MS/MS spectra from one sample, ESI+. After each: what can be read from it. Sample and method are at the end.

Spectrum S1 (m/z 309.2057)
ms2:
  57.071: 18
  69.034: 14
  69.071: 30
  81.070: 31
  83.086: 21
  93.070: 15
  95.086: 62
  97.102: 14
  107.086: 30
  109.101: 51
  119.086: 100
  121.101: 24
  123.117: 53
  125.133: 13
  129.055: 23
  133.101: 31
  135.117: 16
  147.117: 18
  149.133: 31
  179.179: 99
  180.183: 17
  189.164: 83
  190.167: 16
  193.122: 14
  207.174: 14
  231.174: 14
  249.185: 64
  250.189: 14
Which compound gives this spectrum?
C18H29O4+; most likely C18H28O4 as [M+H]+. No structure assigned. Retention 568 s.
Annotated peaks: 57.071 C4H9+ | 69.034 C4H5O+ | 69.071 C5H9+ | 81.070 C6H9+ | 83.086 C6H11+ | 93.070 C7H9+ | 95.086 C7H11+ | 97.102 C7H13+ | 107.086 C8H11+ | 109.101 C8H13+ | 119.086 C9H11+ | 121.101 C9H13+ | 123.117 C9H15+ | 125.133 C9H17+ | 129.055 C6H9O3+ | 133.101 C10H13+ | 135.117 C10H15+ | 147.117 C11H15+ | 149.133 C11H17+ | 179.179 C13H23+ | 189.164 C14H21+ | 193.122 C12H17O2+ | 207.174 C14H23O+ | 231.174 C16H23O+ (C2H6O3 lost) | 249.185 C16H25O2+ (C2H4O2 lost)

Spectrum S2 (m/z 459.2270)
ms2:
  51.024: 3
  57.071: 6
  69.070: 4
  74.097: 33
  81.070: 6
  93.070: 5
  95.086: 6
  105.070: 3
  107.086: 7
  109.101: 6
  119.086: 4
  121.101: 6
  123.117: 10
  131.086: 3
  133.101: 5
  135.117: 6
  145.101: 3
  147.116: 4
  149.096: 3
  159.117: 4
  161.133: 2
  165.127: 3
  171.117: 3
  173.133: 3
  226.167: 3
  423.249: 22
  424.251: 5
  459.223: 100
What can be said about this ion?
By mass alone: 173.133 C13H17+, 171.117 C13H15+, 165.127 C11H17O+, 161.133 C12H17+, 159.117 C12H15+, 149.096 C10H13O+, 145.101 C11H13+, 135.117 C10H15+, 133.101 C10H13+, 131.086 C10H11+, 123.117 C9H15+, 121.101 C9H13+, 119.086 C9H11+, 109.101 C8H13+, 107.086 C8H11+, 105.070 C8H9+, 95.086 C7H11+, 93.070 C7H9+, 81.070 C6H9+, 74.097 C4H12N+. Formula: undetermined. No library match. Retention 569 s.

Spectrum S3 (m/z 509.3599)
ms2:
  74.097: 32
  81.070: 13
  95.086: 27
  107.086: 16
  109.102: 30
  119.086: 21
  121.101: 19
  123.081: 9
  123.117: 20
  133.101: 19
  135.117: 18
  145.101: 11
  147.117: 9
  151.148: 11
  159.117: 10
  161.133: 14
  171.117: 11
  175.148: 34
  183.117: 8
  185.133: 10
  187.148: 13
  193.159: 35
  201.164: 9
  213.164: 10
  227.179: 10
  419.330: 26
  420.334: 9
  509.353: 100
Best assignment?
By mass alone: 171.117 C13H15+, 161.133 C12H17+, 159.117 C12H15+, 151.148 C11H19+, 147.117 C11H15+, 145.101 C11H13+, 135.117 C10H15+, 133.101 C10H13+, 123.117 C9H15+, 123.081 C8H11O+, 121.101 C9H13+, 119.086 C9H11+, 109.102 C8H13+, 107.086 C8H11+, 95.086 C7H11+, 81.070 C6H9+. Formula: undetermined. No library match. Retention 569 s.

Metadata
Source given for the study: environmental samples
Mass spectrometer: Q Exactive HF
Study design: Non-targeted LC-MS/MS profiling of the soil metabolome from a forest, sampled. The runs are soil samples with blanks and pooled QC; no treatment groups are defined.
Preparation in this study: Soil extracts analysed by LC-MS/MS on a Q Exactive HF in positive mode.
Setting: forest
Material: forest soil
Method: positive mode LC-MS/MS, Q Exactive HF
Project: Tuebingen Forest Soil Meta-Metabolome
